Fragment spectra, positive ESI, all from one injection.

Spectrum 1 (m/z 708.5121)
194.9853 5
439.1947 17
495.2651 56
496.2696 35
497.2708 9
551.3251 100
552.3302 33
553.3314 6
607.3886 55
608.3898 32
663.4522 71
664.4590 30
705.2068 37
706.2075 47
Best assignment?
Candidate ion formulas, none certain: C37H76NO7P2+, score 0.08. Precursor loses C2H7N to 663.4522. Observed at 7.3 min.

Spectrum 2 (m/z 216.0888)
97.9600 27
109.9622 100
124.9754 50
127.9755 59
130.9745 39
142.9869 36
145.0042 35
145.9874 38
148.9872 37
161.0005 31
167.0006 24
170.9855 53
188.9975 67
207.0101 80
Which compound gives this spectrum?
Reads as calcium adduct ion (CaC6H19NO3Na+). Estimated probability 0.52. Observed at 4.1 min.

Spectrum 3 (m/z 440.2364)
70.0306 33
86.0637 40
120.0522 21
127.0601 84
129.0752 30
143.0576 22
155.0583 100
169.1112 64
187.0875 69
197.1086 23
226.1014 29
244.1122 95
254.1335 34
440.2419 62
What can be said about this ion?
Unknown. Observed at 2.3 min.

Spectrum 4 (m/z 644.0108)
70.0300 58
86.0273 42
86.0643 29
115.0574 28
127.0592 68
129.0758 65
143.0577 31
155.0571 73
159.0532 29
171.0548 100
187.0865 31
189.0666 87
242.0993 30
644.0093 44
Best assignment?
Unknown. Observed at 2.5 min.

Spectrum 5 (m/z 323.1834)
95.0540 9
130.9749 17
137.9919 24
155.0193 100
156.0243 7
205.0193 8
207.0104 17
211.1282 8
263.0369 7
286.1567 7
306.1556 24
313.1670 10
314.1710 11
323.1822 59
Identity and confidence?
Candidate ion formulas, none certain: C14H31N2O2S2+, score 0.13. Precursor loses NH3 to 306.1556. Observed at 4.1 min.

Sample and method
Organism or sample type: Staphylococcus sp.
Instrument: impact HD
Preparation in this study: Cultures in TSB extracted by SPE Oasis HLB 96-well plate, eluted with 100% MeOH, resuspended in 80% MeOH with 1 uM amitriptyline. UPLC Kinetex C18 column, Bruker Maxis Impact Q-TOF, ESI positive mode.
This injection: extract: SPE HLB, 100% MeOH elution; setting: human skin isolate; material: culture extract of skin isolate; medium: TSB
Data set: Human Skin Microbiome Isolates
